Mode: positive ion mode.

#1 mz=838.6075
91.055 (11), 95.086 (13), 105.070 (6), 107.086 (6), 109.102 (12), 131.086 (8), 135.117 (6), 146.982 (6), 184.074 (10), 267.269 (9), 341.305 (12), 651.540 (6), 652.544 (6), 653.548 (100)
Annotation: Small ions: 135.117 C10H15+, 109.102 C8H13+, 107.086 C8H11+, 105.070 C8H9+, 95.086 C7H11+, 91.055 C7H7+. tR 1052 s.

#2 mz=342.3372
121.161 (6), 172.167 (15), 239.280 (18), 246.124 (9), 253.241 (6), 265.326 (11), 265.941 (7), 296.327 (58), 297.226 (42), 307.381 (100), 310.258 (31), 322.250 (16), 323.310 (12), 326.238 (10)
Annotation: Tentative composition C21H44NO2+. A better scan would help confirm this. Some main peaks are unassigned, so the spectrum may be mixed. tR 532 s.

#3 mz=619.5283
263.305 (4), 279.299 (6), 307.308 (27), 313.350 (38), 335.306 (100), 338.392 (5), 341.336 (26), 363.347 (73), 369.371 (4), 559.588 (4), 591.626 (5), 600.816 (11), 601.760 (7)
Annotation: Tentative composition C37H72NaO5+. Another ion of the same compound would help confirm this. tR 1464 s.

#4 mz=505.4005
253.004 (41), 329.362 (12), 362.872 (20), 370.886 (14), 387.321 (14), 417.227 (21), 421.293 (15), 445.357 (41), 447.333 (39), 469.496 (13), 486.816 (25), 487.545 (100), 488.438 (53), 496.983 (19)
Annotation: Tentative composition C30H53N2O4+. A better scan would help confirm this. Some main peaks are unassigned, so the spectrum may be mixed. tR 1582 s.

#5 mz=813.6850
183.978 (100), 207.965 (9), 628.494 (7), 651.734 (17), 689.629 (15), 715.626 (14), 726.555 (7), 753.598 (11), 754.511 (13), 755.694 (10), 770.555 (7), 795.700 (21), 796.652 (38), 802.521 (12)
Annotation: Tentative composition C47H94N2O6P+. A better scan would help confirm this. tR 1442 s.

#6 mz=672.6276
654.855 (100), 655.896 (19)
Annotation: The ion is C42H83NNaO3+. Another ion of the same compound would help confirm this. tR 1526 s.

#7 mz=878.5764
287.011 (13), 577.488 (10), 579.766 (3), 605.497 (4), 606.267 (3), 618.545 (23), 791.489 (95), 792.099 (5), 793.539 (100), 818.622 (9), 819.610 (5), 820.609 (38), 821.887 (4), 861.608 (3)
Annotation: Tentative composition C45H85NO13P+. A better scan would help confirm this. tR 943 s.

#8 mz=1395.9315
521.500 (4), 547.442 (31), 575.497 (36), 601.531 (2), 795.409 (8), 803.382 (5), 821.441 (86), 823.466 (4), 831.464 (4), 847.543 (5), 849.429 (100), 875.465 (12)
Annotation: Tentative composition C75H138NaO17P2+. A better scan would help confirm this. Some main peaks are unassigned, so the spectrum may be mixed. tR 1482 s.

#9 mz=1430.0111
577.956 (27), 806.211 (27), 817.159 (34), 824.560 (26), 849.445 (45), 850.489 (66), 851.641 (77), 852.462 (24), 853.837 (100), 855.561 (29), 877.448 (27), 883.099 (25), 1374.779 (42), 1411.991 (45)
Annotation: Tentative composition C79H147O17P2+. Another ion of the same compound would help confirm this. Some main peaks are unassigned, so the spectrum may be mixed. tR 1543 s.

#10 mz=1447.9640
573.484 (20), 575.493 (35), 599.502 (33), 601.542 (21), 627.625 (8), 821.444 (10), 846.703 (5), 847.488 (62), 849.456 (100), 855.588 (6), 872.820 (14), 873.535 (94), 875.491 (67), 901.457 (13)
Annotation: Tentative composition C79H142NaO17P2+. Another ion of the same compound would help confirm this. Some main peaks are unassigned, so the spectrum may be mixed. tR 1492 s.

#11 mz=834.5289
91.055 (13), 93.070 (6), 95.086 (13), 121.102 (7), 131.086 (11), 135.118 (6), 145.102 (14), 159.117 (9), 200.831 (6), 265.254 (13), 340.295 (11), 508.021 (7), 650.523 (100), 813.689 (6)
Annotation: Tentative composition C46H77NO10P+. tR 910 s.

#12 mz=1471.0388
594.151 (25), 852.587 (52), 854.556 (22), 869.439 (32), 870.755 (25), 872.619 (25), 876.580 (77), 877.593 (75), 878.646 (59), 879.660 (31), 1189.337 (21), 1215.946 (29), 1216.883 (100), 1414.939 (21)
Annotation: Tentative composition C81H150NO17P2+. Some main peaks are unassigned, so the spectrum may be mixed. tR 1517 s.

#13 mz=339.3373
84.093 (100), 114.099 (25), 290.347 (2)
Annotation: The ion is C21H43N2O+. A better scan would help confirm this. tR 405 s.

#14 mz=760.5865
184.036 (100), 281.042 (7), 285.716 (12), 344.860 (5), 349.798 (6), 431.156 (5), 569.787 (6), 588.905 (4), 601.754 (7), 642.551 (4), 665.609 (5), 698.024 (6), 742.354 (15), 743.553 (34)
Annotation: Tentative composition C42H83NO8P+. A better scan would help confirm this. tR 135 s.

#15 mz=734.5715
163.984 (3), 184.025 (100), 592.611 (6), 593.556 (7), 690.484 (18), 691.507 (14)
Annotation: A weak lead: PE 35:0, C40H80NO8P, [M+H]+. tR 1208 s.
Peak assignments: 184.025 C7H6NO5+

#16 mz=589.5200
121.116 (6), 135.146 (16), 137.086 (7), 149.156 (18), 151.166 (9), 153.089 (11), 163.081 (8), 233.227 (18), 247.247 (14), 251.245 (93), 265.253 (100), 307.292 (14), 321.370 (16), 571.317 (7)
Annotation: Tentative composition C38H69O4+. Some main peaks are unassigned, so the spectrum may be mixed. tR 975 s.

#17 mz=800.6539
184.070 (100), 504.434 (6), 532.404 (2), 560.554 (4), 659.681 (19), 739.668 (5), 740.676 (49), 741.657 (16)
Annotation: Tentative composition C46H91NO7P+. tR 1439 s.

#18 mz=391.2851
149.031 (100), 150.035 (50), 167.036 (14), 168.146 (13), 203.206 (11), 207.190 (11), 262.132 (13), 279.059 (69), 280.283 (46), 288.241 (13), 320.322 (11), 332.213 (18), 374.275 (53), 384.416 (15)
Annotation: Tentative composition C24H39O4+. A better scan would help confirm this. Some main peaks are unassigned, so the spectrum may be mixed. tR 182 s.

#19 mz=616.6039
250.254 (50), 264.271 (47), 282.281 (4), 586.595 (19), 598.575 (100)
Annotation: Tentative composition C41H78NO2+. tR 1452 s.

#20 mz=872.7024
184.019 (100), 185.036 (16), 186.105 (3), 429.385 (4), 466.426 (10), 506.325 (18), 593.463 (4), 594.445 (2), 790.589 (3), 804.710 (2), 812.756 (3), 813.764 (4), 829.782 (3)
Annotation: Tentative composition C50H97NO8P+. The selected precursor is its M+2 isotope peak. tR 1461 s.

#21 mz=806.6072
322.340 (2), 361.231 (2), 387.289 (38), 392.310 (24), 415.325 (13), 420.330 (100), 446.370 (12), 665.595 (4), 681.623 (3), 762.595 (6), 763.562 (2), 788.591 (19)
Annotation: The ion is C47H85NO7P+. tR 1397 s.

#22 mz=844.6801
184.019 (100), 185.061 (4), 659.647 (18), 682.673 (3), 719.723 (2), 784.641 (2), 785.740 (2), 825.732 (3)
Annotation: Tentative composition C48H95NO8P+. A better scan would help confirm this. Some main peaks are unassigned, so the spectrum may be mixed. tR 1472 s.

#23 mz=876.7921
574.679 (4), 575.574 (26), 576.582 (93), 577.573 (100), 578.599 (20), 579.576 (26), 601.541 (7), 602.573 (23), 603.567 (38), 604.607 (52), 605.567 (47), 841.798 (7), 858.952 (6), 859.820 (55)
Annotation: The ion is C55H104NO6+. The selected precursor is its M+2 isotope peak. tR 1671 s.

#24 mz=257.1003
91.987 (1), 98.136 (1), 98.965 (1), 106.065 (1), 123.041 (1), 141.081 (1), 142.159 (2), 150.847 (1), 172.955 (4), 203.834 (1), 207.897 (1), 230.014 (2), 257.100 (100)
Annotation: Small ions: 106.065 C7H8N+. tR 165 s.

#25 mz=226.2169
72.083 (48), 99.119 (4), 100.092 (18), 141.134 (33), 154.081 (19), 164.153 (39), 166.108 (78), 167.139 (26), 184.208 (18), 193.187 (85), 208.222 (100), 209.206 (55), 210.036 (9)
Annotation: Tentative composition C14H28NO+. A better scan would help confirm this. Some main peaks are unassigned, so the spectrum may be mixed. tR 307 s.

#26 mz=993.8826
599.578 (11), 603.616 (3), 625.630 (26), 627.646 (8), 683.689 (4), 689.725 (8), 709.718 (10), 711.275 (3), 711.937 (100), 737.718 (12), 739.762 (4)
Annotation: The ion is C63H118NaO6+. A better scan would help confirm this. tR 1799 s.

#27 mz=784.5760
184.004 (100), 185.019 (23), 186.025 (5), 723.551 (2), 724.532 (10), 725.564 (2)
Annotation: Tentative composition C44H81NO8P+. The selected precursor is its M+2 isotope peak. tR 1134 s.

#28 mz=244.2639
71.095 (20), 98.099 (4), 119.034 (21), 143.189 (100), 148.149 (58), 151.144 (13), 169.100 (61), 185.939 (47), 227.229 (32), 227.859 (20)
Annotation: Tentative composition C15H34NO+. Some main peaks are unassigned, so the spectrum may be mixed. tR 385 s.

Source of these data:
Species: Homo sapiens
Acquired on: LTQ Orbitrap Velos
Study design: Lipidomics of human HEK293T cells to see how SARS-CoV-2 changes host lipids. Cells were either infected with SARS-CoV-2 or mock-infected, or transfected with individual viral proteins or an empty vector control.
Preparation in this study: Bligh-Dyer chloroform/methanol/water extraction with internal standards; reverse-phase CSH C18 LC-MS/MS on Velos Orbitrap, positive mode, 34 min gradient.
Sample: material: cells; time: 48 h; strain: HEK293T
Dataset: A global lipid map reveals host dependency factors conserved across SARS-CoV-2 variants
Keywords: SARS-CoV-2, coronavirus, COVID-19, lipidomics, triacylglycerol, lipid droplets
